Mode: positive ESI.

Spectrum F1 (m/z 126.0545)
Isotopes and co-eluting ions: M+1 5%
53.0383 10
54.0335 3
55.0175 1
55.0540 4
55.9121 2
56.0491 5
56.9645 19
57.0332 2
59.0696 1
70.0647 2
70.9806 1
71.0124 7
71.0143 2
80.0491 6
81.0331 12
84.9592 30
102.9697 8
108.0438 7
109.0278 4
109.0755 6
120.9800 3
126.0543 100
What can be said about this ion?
Neutral losses: NH3 to 109.0278, H2O to 108.0438, CH3NO to 81.0331, CH2O2 to 80.0491. Peaks explained: 108.0438 C6H6NO+, 81.0331 C5H5O+, 71.0124 C3H3O2+, 53.0383 C4H5+. Ion C6H8NO2+, likely [M+H]+ of C6H7NO2; structure open. Observed at 9.9 min. Collision energy 35.

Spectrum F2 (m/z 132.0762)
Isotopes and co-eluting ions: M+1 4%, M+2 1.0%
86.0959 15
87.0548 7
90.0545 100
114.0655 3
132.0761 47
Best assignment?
Peaks explained: 90.0545 C3H8NO2+, 87.0548 C3H7N2O+. Likely Creatine, CN(CC(=O)O)C(=N)N (C4H9N3O2, [M+H]+). Class: Carboxylic acids and derivatives. Confidence 0.89. Observed at 9.9 min. Collision energy 35.
Candidates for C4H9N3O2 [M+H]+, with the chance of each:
- 0.89 Creatine, CN(CC(=O)O)C(=N)N
- 0.11 other

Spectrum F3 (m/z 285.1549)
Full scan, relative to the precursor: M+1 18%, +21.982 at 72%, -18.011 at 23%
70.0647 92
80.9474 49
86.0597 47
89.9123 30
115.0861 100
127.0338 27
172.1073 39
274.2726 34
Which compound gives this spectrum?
Peaks explained: 115.0861 C5H11N2O+, 70.0647 C4H8N+. Tentative composition C12H21N4O4+. Confidence 0.73. Observed at 9.9 min. Collision energy 35.

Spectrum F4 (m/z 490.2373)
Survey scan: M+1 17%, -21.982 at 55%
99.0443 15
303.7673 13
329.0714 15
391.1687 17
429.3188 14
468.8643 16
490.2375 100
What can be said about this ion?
Tentative composition C20H33N7NaO6+. This ion alone may not settle the call. Confidence 0.65. Observed at 9.8 min. Collision energy 35.

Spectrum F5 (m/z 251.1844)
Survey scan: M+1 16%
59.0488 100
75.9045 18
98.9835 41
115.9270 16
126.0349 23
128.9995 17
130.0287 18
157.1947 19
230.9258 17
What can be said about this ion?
Tentative composition C12H27O5+. This scan alone may not settle the call. Some main peaks are unassigned, so the spectrum may be mixed. Observed at 9.9 min. Collision energy 35.

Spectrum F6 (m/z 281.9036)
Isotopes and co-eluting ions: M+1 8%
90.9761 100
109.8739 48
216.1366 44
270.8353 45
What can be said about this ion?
Likely inorganic or metal-containing ion. Confidence 0.65. Observed at 9.9 min. Collision energy 35.

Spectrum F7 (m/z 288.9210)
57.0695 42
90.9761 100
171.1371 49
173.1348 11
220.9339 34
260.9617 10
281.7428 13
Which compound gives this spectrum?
No confident match or formula. Observed at 9.9 min. Collision energy 35.

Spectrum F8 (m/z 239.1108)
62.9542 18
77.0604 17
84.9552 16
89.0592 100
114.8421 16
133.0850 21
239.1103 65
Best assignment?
Candidate ion formulas, none certain: C9H19O7+, score 0.11. The spectrum may be mixed. Observed at 9.9 min. Collision energy 35.

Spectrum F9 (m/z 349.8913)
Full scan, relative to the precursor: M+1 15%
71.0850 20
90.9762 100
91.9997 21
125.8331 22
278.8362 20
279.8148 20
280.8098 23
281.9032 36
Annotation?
Likely inorganic or metal-containing ion. Confidence 0.65. Observed at 9.9 min. Collision energy 35.

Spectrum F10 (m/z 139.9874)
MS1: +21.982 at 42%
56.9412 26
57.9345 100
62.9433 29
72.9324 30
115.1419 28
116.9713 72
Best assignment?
Likely inorganic or metal-containing ion. Confidence 0.65. Observed at 9.9 min. Collision energy 35.

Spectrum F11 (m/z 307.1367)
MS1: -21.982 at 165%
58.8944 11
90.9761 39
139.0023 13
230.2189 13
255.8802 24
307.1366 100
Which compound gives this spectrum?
Tentative composition C12H20N4NaO4+. This scan alone may not settle the call. Observed at 9.8 min. Collision energy 35.

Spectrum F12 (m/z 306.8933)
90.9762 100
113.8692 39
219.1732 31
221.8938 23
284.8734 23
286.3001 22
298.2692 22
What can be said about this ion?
Likely inorganic or metal-containing ion. Confidence 0.65. Observed at 9.9 min. Collision energy 35.

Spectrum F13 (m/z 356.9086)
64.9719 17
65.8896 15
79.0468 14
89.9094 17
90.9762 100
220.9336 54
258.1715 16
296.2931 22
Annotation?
Likely inorganic or metal-containing ion. Confidence 0.65. Observed at 9.9 min. Collision energy 35.

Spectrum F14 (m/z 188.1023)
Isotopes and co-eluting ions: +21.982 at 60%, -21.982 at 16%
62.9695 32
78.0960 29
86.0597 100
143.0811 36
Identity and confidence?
Neutral losses: CH3NO to 143.0811. Ion C7H14N3O3+, likely [M+H]+ of C7H13N3O3; structure open. Class: Carboxylic acids and derivatives. Confidence 0.88. Observed at 9.9 min. Collision energy 35.

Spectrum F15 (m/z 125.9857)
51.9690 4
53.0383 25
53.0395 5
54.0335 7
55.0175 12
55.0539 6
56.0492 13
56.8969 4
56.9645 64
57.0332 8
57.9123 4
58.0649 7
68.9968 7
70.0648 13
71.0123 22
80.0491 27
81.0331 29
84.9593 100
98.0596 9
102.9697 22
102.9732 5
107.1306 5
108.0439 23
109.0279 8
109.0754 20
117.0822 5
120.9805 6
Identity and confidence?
Unassigned. The spectrum may be mixed. Observed at 9.9 min. Collision energy 35.

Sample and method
Organism: Homo sapiens
MS platform: Obitrap ID-X Tribrid
Time: 2-10 days (fresh, pre-placement)
Material: tibial bone
Method: HILIC, positive ESI, metabolomics
Decomposition stage: Fresh
Clinical group: deceased body donor
Data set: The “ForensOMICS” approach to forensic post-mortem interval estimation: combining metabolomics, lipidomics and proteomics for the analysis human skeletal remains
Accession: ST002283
